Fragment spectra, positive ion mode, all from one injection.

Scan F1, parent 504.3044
strong (>30%): 120.9639 184.0737 195.0066 341.3028 [C21H41O3+] 342.3073 461.2648 [C21H43NaO7P+ (C2H5N lost)]
medium (5-30%): 125.0039 140.0676 [C5H11NNaO2+] 164.0097 181.0256 313.2737 [C19H37O3+] 339.2890 [C21H39O3+] 459.2424 [C21H41NaO7P+ (C2H7N lost)] 504.2995 [C23H48NNaO7P+ precursor]
Result: Probably LPE 18:0, C23H48NO7P, as [M+Na]+. Confidence 0.82. tR 378 s.

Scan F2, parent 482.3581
strong (>30%): 104.1054 [C5H14NO+] 184.0723 [C5H15NO4P+]
medium (5-30%): 105.1102 124.9986 [C2H6O4P+] 185.0755 339.2873 [C21H39O3+] 482.3611 [C24H53NO6P+ precursor]
weak (<5%): 308.2944
Result: Probably LPC O-16:0, C24H52NO6P, as [M+H]+. Confidence 0.75. tR 362 s.

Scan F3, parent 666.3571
strong (>30%): 228.0863 [C10H14NO5+] 290.0343 461.2654 462.2634 666.3590 [C29H58NNaO12P+ precursor]
medium (5-30%): 246.0909 308.0511 326.0622 337.2719 358.2805 443.2505 504.3085 622.0348 630.3330
Result: C29H58NNaO12P+; most likely C29H58NO12P as [M+Na]+. No structure assigned. This scan alone may not settle the call. Confidence 0.81. tR 374 s.
Candidates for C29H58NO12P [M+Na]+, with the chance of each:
35% CCCCCCCCCCCCCCCCCC(=O)OCC(O)COP(=O)(O)OCCNCC1(O)OCC(O)C(O)C1O
7% CCCCCCCCCCCCCCCCCC(=O)OC(CO)COP(=O)(O)OCCNCC1(O)OCC(O)C(O)C1O
58% other

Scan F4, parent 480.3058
strong (>30%): 337.2725 [C21H37O3+] 339.2823 340.2961
medium (5-30%): 95.0874 114.0654 135.1164 [C10H15+] 147.1176 [C11H15+] 149.1363 184.0744 [C12H10NO+] 307.2823 339.2331 364.3364 365.3230 462.3259
Result: Best ion formula, uncertain: C23H47NO7P+. Likely class: Glycerophospholipids. Confidence 0.69. tR 357 s.

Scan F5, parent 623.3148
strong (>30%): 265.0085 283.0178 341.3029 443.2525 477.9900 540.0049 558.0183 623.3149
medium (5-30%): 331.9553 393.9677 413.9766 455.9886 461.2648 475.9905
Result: The ion is C27H53NaO12P+. This scan alone may not settle the call. tR 404 s.

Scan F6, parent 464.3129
strong (>30%): 292.3002 [C20H38N+] 293.3058
medium (5-30%): 98.9818 164.0853 215.1817 292.2364 292.2600 [C19H34NO+] 310.3004 311.2741 362.3346 363.3163 366.3087 [C19H45NO3P+ (C4H2O3 lost)] 390.2769 [C20H41NO4P+ (C3H6O2 lost)] 462.2566
Result: Best ion formula, uncertain: C23H47NO6P+. Confidence 0.79. tR 372 s.

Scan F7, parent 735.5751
strong (>30%): 379.2775 [C21H40NaO4+] 380.2826
medium (5-30%): 184.0710 349.2008 [C20H29O5+] 375.2250 376.2179 378.2724 381.2831
weak (<5%): 120.0584 297.0970 371.2146 376.3256 379.1726 409.1967
Result: Best ion formula, uncertain: C42H80NaO8+. Confidence 0.84. tR 440 s.

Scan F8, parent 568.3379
strong (>30%): 184.0716 [C5H15NO4P+]
medium (5-30%): 104.1058 [C5H14NO+] 124.9986 [C2H6O4P+] 185.0755 507.2458 508.2346 568.3393 [C30H51NO7P+ precursor]
weak (<5%): 146.9800
Result: Probably LPC 22:6, C30H50NO7P, as [M+H]+. Confidence 0.82. tR 349 s.

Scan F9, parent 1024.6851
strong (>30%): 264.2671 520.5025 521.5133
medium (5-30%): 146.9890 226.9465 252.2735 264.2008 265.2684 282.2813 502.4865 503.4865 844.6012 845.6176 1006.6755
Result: Best ion formula, uncertain: C52H98NO18+. This scan alone may not settle the call. tR 488 s.

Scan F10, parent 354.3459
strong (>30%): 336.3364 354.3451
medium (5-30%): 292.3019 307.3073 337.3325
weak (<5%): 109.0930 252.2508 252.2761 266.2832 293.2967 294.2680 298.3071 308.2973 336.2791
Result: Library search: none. Candidate ion formulas, none certain: C21H44N3O+ (50% of fragment height). Losses from the precursor: H2O to 336.3364. tR 372 s.

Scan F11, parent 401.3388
strong (>30%): 175.1121 [C12H15O+] 401.3384 [C27H45O2+ precursor]
medium (5-30%): 95.0868 107.0858 [C8H11+] 109.1010 [C8H13+] 133.1018 [C10H13+] 145.1016 [C11H13+] 157.0980 159.1161 [C12H15+] 163.1107 [C11H15O+] 173.1304 [C13H17+] 365.3163 [C27H41+ (2 H2O lost)] 383.3293 [C27H43O+ (H2O lost)] 384.3341
Result: [M+H]+ of C27H44O2; probably 7-Oxocholesterol, CC(C)CCCC(C)C1CCC2C3C(=O)C=C4CC(O)CCC4(C)C3CCC12C or a near isomer. Likely class: Steroids and steroid derivatives. Confidence 0.83. tR 481 s.
Candidates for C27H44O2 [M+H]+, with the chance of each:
39% 7-Oxocholesterol, CC(C)CCCC(C)C1CCC2C3C(=O)C=C4CC(O)CCC4(C)C3CCC12C
9% 7-Dehydrocholesterol 5,6-oxide, CC(C)CCCC(C)C1CCC2C3=CC4OC45CC(O)CCC5(C)C3CCC21C
6% CC(C)CCCC(C)C1CCC2C3C(=O)C=C4CCCC(O)C4(C)C3CCC12C
6% CC(C)CCCC(C)C1CCC2C3C(C=O)=C4CC(O)CCC4(C)C3CCC12C
40% other

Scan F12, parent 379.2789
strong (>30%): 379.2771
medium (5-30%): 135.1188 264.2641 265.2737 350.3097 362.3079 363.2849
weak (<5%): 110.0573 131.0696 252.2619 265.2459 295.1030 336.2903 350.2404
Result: Best ion formula, uncertain: C21H40NaO4+. This ion alone may not settle the call. tR 435 s.

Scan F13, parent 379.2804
strong (>30%): 105.0702 [C8H9+] 119.0832 121.0995 131.0854 [C10H11+] 133.0997 157.1009 [C12H13+] 171.1170 [C13H15+] 185.1325 [C14H17+] 189.1259 189.1603 203.1746 213.1618 269.2236 287.2341
Result: Best ion formula, uncertain: C21H40NaO4+. This ion alone may not settle the call. Confidence 0.73. tR 411 s.

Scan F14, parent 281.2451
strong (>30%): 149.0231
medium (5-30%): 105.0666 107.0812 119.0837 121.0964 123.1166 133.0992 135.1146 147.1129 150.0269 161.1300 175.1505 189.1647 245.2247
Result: The ion is C18H33O2+. This scan alone may not settle the call. Some main peaks are unassigned, so the spectrum may be mixed. tR 436 s.

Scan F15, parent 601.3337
strong (>30%): 341.3030 [C21H41O3+]
medium (5-30%): 98.9822 [H4O4P+] 155.0099 [C3H8O5P+] 199.0186 261.0330 342.3069
weak (<5%): 335.0750 [C9H20O11P+]
Result: Probably LPI 18:0, C27H53O12P, as [M+H]+. Confidence 0.76. tR 405 s.

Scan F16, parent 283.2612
strong (>30%): 95.0814 97.0625 107.0847 [C8H11+] 109.0979 121.0999 [C9H13+] 135.1172 [C10H15+] 149.1325 [C11H17+] 177.1631 247.2363
medium (5-30%): 97.0994 [C7H13+] 111.0775 139.1072 163.1452 191.1799
Result: The ion is C18H35O2+. This scan alone may not settle the call. Confidence 0.96. tR 457 s.

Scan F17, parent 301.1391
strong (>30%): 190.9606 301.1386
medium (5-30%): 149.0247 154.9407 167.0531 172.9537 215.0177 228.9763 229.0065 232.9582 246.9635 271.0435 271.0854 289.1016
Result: Best ion formula, uncertain: C16H22NaO4+. This scan alone may not settle the call. tR 382 s.

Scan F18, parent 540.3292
strong (>30%): 184.0728
medium (5-30%): 102.0538 [C4H8NO2+] 104.1052 [C5H14NO+] 125.0003 [C2H6O4P+] 185.0770 341.3008 [C21H41O3+] 538.3861
Result: C25H51NO9P+; most likely C25H50NO9P as [M+H]+. No structure assigned. Likely class: Glycerophospholipids. Confidence 0.83. tR 393 s.

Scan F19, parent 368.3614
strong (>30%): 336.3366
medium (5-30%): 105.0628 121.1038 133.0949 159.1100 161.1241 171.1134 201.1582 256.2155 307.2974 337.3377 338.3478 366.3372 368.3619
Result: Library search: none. Formula: undetermined. Losses from the precursor: CH4O to 336.3366. Low-mass fragments fit 133.0949 C5H13N2O2+. tR 392 s.

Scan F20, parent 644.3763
strong (>30%): 188.0907 [C8H14NO4+] 341.3037 [C21H41O3+]
medium (5-30%): 122.0591 [C7H8NO+] 140.0692 [C7H10NO2+] 152.0700 [C8H10NO2+] 206.1013 [C8H16NO5+] 220.0350 [C7H11NO5P+] 294.0742 342.3069 542.3248 560.3354 561.3383
weak (<5%): 170.0798 [C8H12NO3+]
Result: C29H59NO12P+; most likely C29H58NO12P as [M+H]+. No structure assigned. This scan alone may not settle the call. Confidence 0.85. tR 371 s.
Candidates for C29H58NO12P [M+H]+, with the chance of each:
26% CCCCCCCCCCCCCCCCCC(=O)OCC(O)COP(=O)(O)OCCNCC1(O)OCC(O)C(O)C1O
13% CCCCCCCCCCCCCCCCCC(=O)OC(CO)COP(=O)(O)OCCNCC1(O)OCC(O)C(O)C1O
61% other

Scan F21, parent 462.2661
strong (>30%): 126.0215 [C2H8NO3S+] 157.1007 [C12H13+] 199.1460 [C15H19+] 208.0632 [C7H14NO4S+] 213.1629 [C16H21+]
medium (5-30%): 131.0842 [C10H11+] 133.1002 [C10H13+] 147.1169 [C11H15+] 159.1174 [C12H15+] 161.1317 [C12H17+] 185.1308 [C14H17+] 200.1485 319.2381 [C24H31+] 337.2505
Result: Best ion formula, uncertain: C26H40NO4S+. Confidence 0.64. tR 350 s.

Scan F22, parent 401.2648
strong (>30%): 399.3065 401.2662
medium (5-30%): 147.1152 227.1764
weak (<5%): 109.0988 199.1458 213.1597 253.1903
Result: Best ion formula, uncertain: C25H37O4+. This scan alone may not settle the call. Some main peaks are unassigned, so the spectrum may be mixed. tR 413 s.

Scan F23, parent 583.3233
strong (>30%): 155.0093 [C3H8O5P+] 341.3039 [C21H41O3+]
medium (5-30%): 98.9827 [H4O4P+] 109.0335 149.0232 [C8H5O3+] 184.0739 301.1354 302.1473 303.1427 [C14H23O7+] 309.2036 [C18H29O4+] 342.3026 369.3511
weak (<5%): 95.0808 421.2603 [C24H37O6+]
Result: Probably LPI 18:0, C27H53O12P, as [M+H-H2O]+. This scan alone may not settle the call. Confidence 0.79. tR 404 s.

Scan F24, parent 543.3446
strong (>30%): 487.2778 [C20H44N2O9P+ (C4H8 lost)]
medium (5-30%): 104.1058 [C5H14NO+] 146.9808 341.3014 [C21H41O3+] 488.2837
weak (<5%): 184.0730
Result: A weak lead: LPS 18:0, C24H48NO9P, [M+NH4]+. This ion alone may not settle the call. Confidence 0.53. tR 389 s.

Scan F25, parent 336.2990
strong (>30%): 336.2984 [C20H38N3O+ precursor]
medium (5-30%): 126.0654 [C5H8N3O+] 139.0725 266.2825 [C18H36N+ (C2H2N2O lost)]
weak (<5%): 124.0487 [C5H6N3O+] 127.0705 140.0801 [C6H10N3O+] 267.2859 294.2807 [C19H36NO+ (CH2N2 lost)] 308.3048 [C19H38N3+ (CO lost)] 309.3024
Result: C20H38N3O+; most likely C20H37N3O as [M+H]+. No structure assigned. Confidence 0.76. tR 370 s.

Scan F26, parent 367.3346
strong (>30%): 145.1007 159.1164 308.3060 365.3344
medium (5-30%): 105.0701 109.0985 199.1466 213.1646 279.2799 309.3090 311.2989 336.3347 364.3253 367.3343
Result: The ion is C27H43+. This scan alone may not settle the call. Some main peaks are unassigned, so the spectrum may be mixed. tR 395 s.

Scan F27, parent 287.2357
strong (>30%): 105.0673 117.0682 [C9H9+] 131.0844 [C10H11+] 145.0983 157.0987 [C12H13+] 287.2348 [C20H31O+ precursor]
medium (5-30%): 106.0708 129.0674 143.0833 [C11H11+] 147.1141 161.0938 [C11H13O+] 171.1143 [C13H15+] 173.1320 [C13H17+] 269.2258 [C20H29+ (H2O lost)]
Result: The ion is C20H31O+. Confidence 1.00. tR 433 s.

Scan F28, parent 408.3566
strong (>30%): 350.3152 [C21H40N3O+ (C3H6O lost)] 374.3154 [C23H40N3O+ (CH6O lost)] 376.3303 [C23H42N3O+ (CH4O lost)] 408.3549 [C24H46N3O2+ precursor]
medium (5-30%): 152.0762 153.0393 164.0803 [C8H10N3O+] 184.0687 336.3000 [C20H38N3O+ (C4H8O lost)] 351.3124 375.3211 377.3295 406.2902 406.3376
Result: Best ion formula, uncertain: C24H46N3O2+. This scan alone may not settle the call. Confidence 0.71. tR 390 s.

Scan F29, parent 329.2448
strong (>30%): 105.0695 [C8H9+] 117.0678 [C9H9+] 119.0828 131.0833 [C10H11+] 133.1000 [C10H13+] 145.0984 147.1152 [C11H15+] 159.1163 [C12H15+] 161.1311 [C12H17+] 171.1151 [C13H15+] 173.1323 [C13H17+] 187.1473 [C14H19+] 201.1651 329.2451 [C22H33O2+ precursor]
Result: The ion is C22H33O2+. Confidence 1.00. tR 429 s.

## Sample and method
Source given for the study: animalia
MS platform: maXis
Preparation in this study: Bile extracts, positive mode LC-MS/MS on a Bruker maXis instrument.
Method: positive mode LC-MS/MS, maXis
Material: bile
Data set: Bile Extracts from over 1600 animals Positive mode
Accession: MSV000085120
